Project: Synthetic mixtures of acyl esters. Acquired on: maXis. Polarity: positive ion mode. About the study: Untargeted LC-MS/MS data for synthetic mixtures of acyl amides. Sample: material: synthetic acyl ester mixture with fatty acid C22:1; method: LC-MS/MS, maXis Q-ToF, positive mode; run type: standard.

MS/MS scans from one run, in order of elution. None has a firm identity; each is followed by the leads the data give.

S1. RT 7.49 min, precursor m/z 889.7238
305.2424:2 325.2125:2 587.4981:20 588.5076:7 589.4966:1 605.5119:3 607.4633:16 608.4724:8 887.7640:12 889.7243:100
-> Tentative composition C56H98NaO6+.

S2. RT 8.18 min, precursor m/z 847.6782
325.2143:4 545.4528:7 579.4375:5 593.4523:8[C37H62NaO4+] 847.6803:100[precursor]
-> Tentative composition C53H92NaO6+.

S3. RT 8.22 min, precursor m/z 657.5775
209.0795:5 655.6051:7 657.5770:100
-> Tentative composition C41H78NaO4+. Another ion of the same compound would help confirm this.

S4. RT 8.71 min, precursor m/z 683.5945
209.0780:1[C9H14NaO4+] 345.2319:1 345.2765:13 346.2818:4 361.3102:2[C24H41O2+] 641.5483:2[C40H74NaO4+] 642.5549:1 683.5941:100[precursor]
-> Tentative composition C43H80NaO4+. Another ion of the same compound would help confirm this.

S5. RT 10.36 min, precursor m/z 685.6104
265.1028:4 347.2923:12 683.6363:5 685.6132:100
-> Ion C43H82NaO4+, likely [M+Na]+ of C43H82O4; structure open. Class: Fatty Acyls. A better scan would help confirm this.
Chance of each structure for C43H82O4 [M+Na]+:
9-[(Z)-docos-13-enoyl]oxyhenicosanoic acid, CCCCCCCCC=CCCCCCCCCCCCC(=O)OC(CCCCCCCCCCCC)CCCCCCCC(=O)O: 0.15
9-[(Z)-henicos-11-enoyl]oxydocosanoic acid, CCCCCCCCCC=CCCCCCCCCCC(=O)OC(CCCCCCCCCCCCC)CCCCCCCC(=O)O: 0.12
not listed: 0.73

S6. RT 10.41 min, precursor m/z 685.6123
237.1097:2[C11H18NaO4+] 347.2933:12[C23H39O2+] 348.2947:4 361.3076:2[C22H42NaO2+] 643.5716:2 685.6118:100[precursor]
-> Ion C43H82NaO4+, likely [M+Na]+ of C43H82O4; structure open. Class: Fatty Acyls.
Chance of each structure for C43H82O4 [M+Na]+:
9-[(Z)-docos-13-enoyl]oxyhenicosanoic acid, CCCCCCCCC=CCCCCCCCCCCCC(=O)OC(CCCCCCCCCCCC)CCCCCCCC(=O)O: 0.18
9-[(Z)-henicos-11-enoyl]oxydocosanoic acid, CCCCCCCCCC=CCCCCCCCCCC(=O)OC(CCCCCCCCCCCCC)CCCCCCCC(=O)O: 0.15
not listed: 0.67

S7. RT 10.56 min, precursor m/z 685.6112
347.2936:12[C23H39O2+] 348.2961:3 361.3084:1 643.5589:1 685.6116:100[precursor]
-> Ion C43H82NaO4+, likely [M+Na]+ of C43H82O4; structure open. Class: Fatty Acyls.
Chance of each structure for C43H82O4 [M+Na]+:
9-[(Z)-docos-13-enoyl]oxyhenicosanoic acid, CCCCCCCCC=CCCCCCCCCCCCC(=O)OC(CCCCCCCCCCCC)CCCCCCCC(=O)O: 0.18
9-[(Z)-henicos-11-enoyl]oxydocosanoic acid, CCCCCCCCCC=CCCCCCCCCCC(=O)OC(CCCCCCCCCCCCC)CCCCCCCC(=O)O: 0.15
not listed: 0.67

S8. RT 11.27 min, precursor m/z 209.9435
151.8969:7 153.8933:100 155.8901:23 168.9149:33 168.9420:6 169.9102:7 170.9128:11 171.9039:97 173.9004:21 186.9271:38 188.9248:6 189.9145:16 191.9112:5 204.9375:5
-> Likely inorganic or metal-containing ion.

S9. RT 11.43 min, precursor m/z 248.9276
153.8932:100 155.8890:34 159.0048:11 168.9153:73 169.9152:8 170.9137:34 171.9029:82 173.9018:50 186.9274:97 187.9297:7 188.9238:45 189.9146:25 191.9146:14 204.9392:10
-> Likely inorganic or metal-containing ion.

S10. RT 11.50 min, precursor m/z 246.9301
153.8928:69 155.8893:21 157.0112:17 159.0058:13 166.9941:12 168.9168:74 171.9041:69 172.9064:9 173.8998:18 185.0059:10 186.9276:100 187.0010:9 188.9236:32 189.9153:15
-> Likely inorganic or metal-containing ion.
